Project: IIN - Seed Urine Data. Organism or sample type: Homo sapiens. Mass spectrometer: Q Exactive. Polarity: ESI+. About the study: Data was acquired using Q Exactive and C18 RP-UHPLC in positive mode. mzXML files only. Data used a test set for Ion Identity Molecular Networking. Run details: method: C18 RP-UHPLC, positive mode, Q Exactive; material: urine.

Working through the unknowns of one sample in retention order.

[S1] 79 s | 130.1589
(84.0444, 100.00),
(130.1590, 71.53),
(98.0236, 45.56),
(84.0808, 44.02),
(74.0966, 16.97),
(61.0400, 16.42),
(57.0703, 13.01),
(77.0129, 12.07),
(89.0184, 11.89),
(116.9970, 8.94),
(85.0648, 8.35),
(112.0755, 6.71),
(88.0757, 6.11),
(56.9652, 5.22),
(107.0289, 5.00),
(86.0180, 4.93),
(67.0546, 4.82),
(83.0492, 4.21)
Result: Composition C8H20N+; not identified further. Much of the strong signal is not assigned to this ion.

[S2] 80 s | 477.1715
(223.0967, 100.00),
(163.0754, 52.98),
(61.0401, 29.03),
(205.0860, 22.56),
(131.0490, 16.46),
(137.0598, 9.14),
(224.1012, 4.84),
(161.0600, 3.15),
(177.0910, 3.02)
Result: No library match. Formula candidates: C19H29N2O12+ (97% of fragment height). If right, neutral C19H28N2O12, [M+H]+. Under C19H29N2O12+: peaks explained: 223.0967 C12H15O4+, 205.0860 C12H13O3+, 163.0754 C10H11O2+, 137.0598 C8H9O2+, 131.0490 C9H7O+.

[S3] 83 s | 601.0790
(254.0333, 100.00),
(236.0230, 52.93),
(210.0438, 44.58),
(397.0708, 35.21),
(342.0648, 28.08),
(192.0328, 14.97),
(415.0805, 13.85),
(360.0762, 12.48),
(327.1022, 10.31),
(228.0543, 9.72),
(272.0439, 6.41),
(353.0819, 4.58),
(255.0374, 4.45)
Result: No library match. Formula candidates: C23H25N2O13S2+ (100% of fragment height). If right, neutral C23H24N2O13S2, [M+H]+. Under C23H25N2O13S2+: assigned ions: 415.0805 C16H19N2O9S+, 342.0648 C14H16NO7S+, 272.0439 C7H14NO8S+, 254.0333 C7H12NO7S+, 236.0230 C7H10NO6S+, 228.0543 C6H14NO6S+, 210.0438 C6H12NO5S+, 192.0328 C6H10NO4S+.

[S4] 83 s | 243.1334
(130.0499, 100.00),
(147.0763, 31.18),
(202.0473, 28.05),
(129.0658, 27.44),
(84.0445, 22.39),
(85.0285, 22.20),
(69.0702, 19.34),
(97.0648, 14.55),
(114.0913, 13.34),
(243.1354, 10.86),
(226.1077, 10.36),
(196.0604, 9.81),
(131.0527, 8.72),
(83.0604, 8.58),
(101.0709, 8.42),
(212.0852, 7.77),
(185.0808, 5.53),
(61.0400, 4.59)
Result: C11H19N2O4+; most likely C11H18N2O4 as [M+H]+. No structure assigned. Estimated probability 0.71.
Assigned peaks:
- m/z 243.1354 C11H19N2O4+ precursor
- m/z 226.1077 C11H16NO4+
- m/z 185.0808 C9H13O4+
- m/z 147.0763 C5H11N2O3+
- m/z 130.0499 C5H8NO3+
- m/z 129.0658 C5H9N2O2+
- m/z 114.0913 C6H12NO+
- m/z 101.0709 C4H9N2O+
- m/z 97.0648 C6H9O+
- m/z 85.0285 C4H5O2+
- m/z 84.0445 C4H6NO+
- m/z 83.0604 C4H7N2+
- m/z 69.0702 C5H9+

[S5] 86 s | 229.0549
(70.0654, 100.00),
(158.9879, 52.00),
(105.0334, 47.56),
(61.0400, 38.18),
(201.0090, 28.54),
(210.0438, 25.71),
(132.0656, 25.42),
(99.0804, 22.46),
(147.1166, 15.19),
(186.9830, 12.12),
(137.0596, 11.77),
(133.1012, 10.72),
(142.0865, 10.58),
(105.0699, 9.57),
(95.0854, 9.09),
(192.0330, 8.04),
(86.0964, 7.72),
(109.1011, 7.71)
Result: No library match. No formula scored well. Low-mass fragments fit 133.1012 C10H13+, 105.0699 C8H9+.

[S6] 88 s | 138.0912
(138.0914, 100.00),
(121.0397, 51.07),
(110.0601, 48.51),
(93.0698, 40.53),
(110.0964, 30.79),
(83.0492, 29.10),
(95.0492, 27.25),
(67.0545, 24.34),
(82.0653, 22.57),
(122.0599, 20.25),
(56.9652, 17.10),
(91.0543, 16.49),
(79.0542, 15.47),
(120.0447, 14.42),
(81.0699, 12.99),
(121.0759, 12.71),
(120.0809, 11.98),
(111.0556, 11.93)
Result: Composition C8H12NO+; not identified further. Estimated probability 0.98.
Assigned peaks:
- m/z 138.0914 C8H12NO+ precursor
- m/z 122.0599 C7H8NO+
- m/z 120.0809 C8H10N+
- m/z 110.0964 C7H12N+
- m/z 110.0601 C6H8NO+
- m/z 95.0492 C6H7O+
- m/z 93.0698 C7H9+
- m/z 91.0543 C7H7+
- m/z 83.0492 C5H7O+
- m/z 82.0653 C5H8N+
- m/z 81.0699 C6H9+
- m/z 79.0542 C6H7+
- m/z 67.0545 C5H7+

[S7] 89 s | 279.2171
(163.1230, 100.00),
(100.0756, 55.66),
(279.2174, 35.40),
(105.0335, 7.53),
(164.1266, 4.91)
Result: Tentative composition C15H27N4O+. Estimated probability 0.66.
Assigned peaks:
- m/z 279.2174 C15H27N4O+ precursor
- m/z 163.1230 C10H15N2+
- m/z 105.0335 C7H5O+
- m/z 100.0756 C5H10NO+

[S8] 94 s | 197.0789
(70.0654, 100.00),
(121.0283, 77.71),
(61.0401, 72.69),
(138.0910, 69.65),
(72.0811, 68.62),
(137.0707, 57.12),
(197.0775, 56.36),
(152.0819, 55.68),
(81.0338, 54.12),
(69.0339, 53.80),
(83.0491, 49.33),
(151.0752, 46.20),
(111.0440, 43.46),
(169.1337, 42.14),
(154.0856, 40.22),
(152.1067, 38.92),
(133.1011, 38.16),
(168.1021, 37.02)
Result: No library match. No formula scored well. Low-mass fragments fit 152.0819 C7H10N3O+, 137.0707 C7H9N2O+, 111.0440 C6H7O2+, 83.0491 C5H7O+, 69.0339 C4H5O+.

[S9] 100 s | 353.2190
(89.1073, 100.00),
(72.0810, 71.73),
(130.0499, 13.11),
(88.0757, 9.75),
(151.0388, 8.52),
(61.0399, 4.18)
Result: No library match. Formula candidates: C17H29N4O4+ (94% of fragment height). Low-mass fragments fit 130.0499 C5H8NO3+, 89.1073 C4H13N2+, 88.0757 C4H10NO+, 72.0810 C4H10N+.

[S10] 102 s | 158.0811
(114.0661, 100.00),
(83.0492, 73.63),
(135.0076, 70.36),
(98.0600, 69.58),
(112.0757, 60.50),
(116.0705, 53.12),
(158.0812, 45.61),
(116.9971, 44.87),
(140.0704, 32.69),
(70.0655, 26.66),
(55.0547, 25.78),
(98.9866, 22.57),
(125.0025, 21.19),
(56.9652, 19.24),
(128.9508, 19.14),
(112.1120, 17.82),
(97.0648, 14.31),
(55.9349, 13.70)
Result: C7H12NO3+; most likely C7H11NO3 as [M+H]+. No structure assigned. Estimated probability 0.86.
Assigned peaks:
- m/z 158.0812 C7H12NO3+ precursor
- m/z 140.0704 C7H10NO2+
- m/z 116.0705 C5H10NO2+
- m/z 112.0757 C6H10NO+
- m/z 98.0600 C5H8NO+
- m/z 97.0648 C6H9O+
- m/z 83.0492 C5H7O+
- m/z 70.0655 C4H8N+
- m/z 55.0547 C4H7+

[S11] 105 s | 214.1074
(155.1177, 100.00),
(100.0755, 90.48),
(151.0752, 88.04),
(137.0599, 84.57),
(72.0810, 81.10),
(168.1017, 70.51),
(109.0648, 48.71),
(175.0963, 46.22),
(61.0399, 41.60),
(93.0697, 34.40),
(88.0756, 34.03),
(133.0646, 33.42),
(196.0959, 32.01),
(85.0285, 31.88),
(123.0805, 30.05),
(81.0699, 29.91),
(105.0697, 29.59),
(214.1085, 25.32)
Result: C10H16NO4+; most likely C10H15NO4 as [M+H]+. No structure assigned. Estimated probability 0.76.
Assigned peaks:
- m/z 214.1085 C10H16NO4+ precursor
- m/z 196.0959 C10H14NO3+
- m/z 175.0963 C8H15O4+
- m/z 168.1017 C9H14NO2+
- m/z 151.0752 C9H11O2+
- m/z 137.0599 C8H9O2+
- m/z 133.0646 C9H9O+
- m/z 123.0805 C8H11O+
- m/z 109.0648 C7H9O+
- m/z 105.0697 C8H9+
- m/z 100.0755 C5H10NO+
- m/z 93.0697 C7H9+
- m/z 88.0756 C4H10NO+
- m/z 85.0285 C4H5O2+
- m/z 81.0699 C6H9+
- m/z 72.0810 C4H10N+

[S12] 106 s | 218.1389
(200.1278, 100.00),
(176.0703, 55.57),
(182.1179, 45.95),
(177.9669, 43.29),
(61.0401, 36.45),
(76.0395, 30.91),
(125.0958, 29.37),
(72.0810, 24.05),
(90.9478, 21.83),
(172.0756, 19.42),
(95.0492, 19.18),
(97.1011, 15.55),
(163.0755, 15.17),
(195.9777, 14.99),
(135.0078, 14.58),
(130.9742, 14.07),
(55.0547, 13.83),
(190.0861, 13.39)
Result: Tentative composition C10H20NO4+. Estimated probability 0.81.
Assigned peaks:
- m/z 200.1278 C10H18NO3+
- m/z 182.1179 C10H16NO2+
- m/z 125.0958 C8H13O+
- m/z 97.1011 C7H13+
- m/z 95.0492 C6H7O+
- m/z 76.0395 C2H6NO2+
- m/z 72.0810 C4H10N+
- m/z 55.0547 C4H7+

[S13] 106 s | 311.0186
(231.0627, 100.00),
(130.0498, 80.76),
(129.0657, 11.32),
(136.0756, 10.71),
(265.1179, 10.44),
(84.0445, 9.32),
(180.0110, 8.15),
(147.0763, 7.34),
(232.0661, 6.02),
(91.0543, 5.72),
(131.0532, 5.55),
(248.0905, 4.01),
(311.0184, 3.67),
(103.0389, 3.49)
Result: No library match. No formula scored well. Mass differences fit SO3 to 231.0627. Low-mass fragments fit 130.0498 C5H8NO3+, 129.0657 C5H9N2O2+, 91.0543 C7H7+, 84.0445 C4H6NO+.

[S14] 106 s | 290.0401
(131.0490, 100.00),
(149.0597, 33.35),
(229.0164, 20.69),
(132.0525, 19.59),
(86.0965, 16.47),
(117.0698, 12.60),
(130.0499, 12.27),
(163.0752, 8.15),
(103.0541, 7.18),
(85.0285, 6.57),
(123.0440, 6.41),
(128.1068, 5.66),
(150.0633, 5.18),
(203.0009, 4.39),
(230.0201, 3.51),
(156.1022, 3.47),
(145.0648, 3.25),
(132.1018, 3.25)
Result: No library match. Formula candidates: C8H14NNaO7P+ (71% of fragment height). Low-mass fragments fit 86.0965 C5H12N+, 85.0285 C4H5O2+.

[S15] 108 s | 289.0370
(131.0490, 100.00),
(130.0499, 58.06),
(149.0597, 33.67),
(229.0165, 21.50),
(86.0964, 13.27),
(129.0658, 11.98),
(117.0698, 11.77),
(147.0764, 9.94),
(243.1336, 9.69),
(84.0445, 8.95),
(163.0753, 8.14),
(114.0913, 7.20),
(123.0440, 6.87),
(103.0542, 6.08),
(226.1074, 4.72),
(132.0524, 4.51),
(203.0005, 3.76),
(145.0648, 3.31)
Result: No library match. Formula candidates: C14H10ClN2O3+ (72% of fragment height). Under C14H10ClN2O3+: fragment formulas: 229.0165 C12H6ClN2O+, 131.0490 C9H7O+, 123.0440 C7H7O2+, 103.0542 C8H7+, 84.0445 C4H6NO+. Mass differences fit C2H4O2 to 229.0165.

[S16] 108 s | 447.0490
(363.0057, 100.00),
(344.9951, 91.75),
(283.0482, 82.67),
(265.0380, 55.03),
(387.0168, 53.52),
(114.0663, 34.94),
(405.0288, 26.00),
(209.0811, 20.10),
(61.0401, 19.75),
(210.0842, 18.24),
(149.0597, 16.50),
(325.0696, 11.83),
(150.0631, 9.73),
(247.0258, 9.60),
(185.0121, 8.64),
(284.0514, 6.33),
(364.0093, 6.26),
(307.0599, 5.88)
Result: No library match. Formula candidates: C19H15N2O9S+ (94% of fragment height). Low-mass fragments fit 114.0663 C4H8N3O+.

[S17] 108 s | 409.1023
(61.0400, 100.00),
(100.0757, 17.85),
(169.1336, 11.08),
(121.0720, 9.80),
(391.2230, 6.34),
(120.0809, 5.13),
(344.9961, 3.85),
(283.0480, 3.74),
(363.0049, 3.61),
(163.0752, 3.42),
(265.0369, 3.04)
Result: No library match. Formula candidates: C13H21N4O9S+ (85% of fragment height). Low-mass fragments fit 169.1336 C9H17N2O+, 120.0809 C8H10N+, 100.0757 C5H10NO+.

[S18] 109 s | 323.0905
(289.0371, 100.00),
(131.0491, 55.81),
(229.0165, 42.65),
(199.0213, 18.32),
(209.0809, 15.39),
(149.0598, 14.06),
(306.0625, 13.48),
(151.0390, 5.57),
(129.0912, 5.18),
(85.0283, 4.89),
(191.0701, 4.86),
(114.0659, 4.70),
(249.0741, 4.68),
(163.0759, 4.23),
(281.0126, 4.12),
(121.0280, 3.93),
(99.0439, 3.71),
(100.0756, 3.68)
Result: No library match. Formula candidates: C14H16ClN4O3+ (70% of fragment height). Low-mass fragments fit 129.0912 C7H13O2+.

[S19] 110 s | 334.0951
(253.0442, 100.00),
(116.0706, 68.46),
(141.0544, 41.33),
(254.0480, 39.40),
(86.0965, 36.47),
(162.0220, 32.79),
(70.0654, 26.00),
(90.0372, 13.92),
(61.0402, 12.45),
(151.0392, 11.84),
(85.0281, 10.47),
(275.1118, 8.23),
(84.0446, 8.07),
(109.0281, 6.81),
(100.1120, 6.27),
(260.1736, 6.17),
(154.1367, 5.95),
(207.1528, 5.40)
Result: C13H20NO7S+; most likely C13H19NO7S as [M+H]+. No structure assigned. Class: Carboxylic acids and derivatives. A better scan would help confirm this. Estimated probability 0.85.
Assigned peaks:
- m/z 275.1118 C12H19O7+
- m/z 162.0220 C5H8NO3S+
- m/z 151.0392 C8H7O3+
- m/z 141.0544 C7H9O3+
- m/z 116.0706 C5H10NO2+
- m/z 109.0281 C6H5O2+
- m/z 100.1120 C6H14N+
- m/z 90.0372 C3H8NS+
- m/z 86.0965 C5H12N+
- m/z 85.0281 C4H5O2+
- m/z 84.0446 C4H6NO+
- m/z 70.0654 C4H8N+

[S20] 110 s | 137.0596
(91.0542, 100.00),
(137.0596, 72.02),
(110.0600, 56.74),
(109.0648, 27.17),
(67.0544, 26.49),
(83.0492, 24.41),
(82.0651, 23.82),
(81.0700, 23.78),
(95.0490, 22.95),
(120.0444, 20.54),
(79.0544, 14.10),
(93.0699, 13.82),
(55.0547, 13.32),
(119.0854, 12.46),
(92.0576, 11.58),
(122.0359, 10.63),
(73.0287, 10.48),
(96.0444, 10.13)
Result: C8H9O2+; most likely C8H8O2 as [M+H]+. No structure assigned. Estimated probability 0.74.
Assigned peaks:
- m/z 137.0596 C8H9O2+ precursor
- m/z 122.0359 C7H6O2+•
- m/z 109.0648 C7H9O+
- m/z 95.0490 C6H7O+
- m/z 93.0699 C7H9+
- m/z 91.0542 C7H7+
- m/z 83.0492 C5H7O+
- m/z 81.0700 C6H9+
- m/z 79.0544 C6H7+
- m/z 73.0287 C3H5O2+
- m/z 67.0544 C5H7+
- m/z 55.0547 C4H7+
Ranked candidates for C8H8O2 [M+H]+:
- Phenylacetic acid, O=C(O)Cc1ccccc1: 8%
- 4-oxatricyclo[4.2.1.03,7]non-1(8)-en-5-one, O=C1OC2CC3=CC2C1C3: 7%
- 7,7a-dihydro-4H-1-benzofuran-2-one, O=C1C=C2CC=CCC2O1: 5%
- none of these: 80%

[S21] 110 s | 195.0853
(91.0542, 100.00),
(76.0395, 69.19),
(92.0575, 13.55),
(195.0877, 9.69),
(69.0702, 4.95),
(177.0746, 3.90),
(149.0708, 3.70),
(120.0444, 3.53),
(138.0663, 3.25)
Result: C8H11N4O2+; most likely C8H10N4O2 as [M+H]+. No structure assigned. Estimated probability 0.80.
Assigned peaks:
- m/z 195.0877 C8H11N4O2+ precursor
- m/z 76.0395 C2H6NO2+
- m/z 69.0702 C5H9+

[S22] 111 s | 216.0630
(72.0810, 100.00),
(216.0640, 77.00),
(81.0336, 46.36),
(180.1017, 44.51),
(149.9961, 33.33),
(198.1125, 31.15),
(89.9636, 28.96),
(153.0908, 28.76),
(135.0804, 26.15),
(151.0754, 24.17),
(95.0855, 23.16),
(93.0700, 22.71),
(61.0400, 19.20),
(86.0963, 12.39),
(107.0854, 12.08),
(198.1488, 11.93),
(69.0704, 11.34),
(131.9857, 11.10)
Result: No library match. No formula scored well. Low-mass fragments fit 135.0804 C9H11O+, 107.0854 C8H11+, 93.0700 C7H9+, 81.0336 C5H5O+, 72.0810 C4H10N+, 69.0704 C5H9+.

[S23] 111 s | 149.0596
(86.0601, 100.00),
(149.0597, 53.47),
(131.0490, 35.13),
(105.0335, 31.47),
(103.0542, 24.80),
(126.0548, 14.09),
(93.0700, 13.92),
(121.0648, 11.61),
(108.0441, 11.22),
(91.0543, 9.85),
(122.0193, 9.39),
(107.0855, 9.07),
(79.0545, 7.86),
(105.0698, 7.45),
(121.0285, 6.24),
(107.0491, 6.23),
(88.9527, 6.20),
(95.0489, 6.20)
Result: Composition C9H9O2+; not identified further.

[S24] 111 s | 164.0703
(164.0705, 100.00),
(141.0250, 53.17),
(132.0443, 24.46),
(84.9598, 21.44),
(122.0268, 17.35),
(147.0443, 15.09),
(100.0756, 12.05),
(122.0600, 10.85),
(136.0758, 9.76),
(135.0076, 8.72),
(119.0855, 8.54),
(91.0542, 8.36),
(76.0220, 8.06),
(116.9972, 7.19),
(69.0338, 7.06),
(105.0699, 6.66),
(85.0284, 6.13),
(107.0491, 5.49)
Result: Tentative composition C9H10NO2+.

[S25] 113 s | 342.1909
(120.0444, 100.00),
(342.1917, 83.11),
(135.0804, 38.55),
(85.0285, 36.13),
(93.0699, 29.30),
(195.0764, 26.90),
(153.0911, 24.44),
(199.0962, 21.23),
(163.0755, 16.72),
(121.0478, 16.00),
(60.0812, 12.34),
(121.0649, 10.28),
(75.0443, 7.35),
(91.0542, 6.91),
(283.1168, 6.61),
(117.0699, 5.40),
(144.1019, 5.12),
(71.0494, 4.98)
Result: A weak lead: CAR 10:3;O2, C17H27NO6, [M+H]+. Estimated probability 0.61.
Assigned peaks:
- m/z 342.1917 C17H28NO6+ precursor
- m/z 283.1168 C14H19O6+
- m/z 199.0962 C10H15O4+
- m/z 163.0755 C10H11O2+
- m/z 153.0911 C9H13O2+
- m/z 144.1019 C7H14NO2+
- m/z 135.0804 C9H11O+
- m/z 121.0649 C8H9O+
- m/z 120.0444 C7H6NO+
- m/z 117.0699 C9H9+
- m/z 93.0699 C7H9+
- m/z 91.0542 C7H7+
- m/z 85.0285 C4H5O2+
- m/z 75.0443 C3H7O2+
- m/z 71.0494 C4H7O+
- m/z 60.0812 C3H10N+
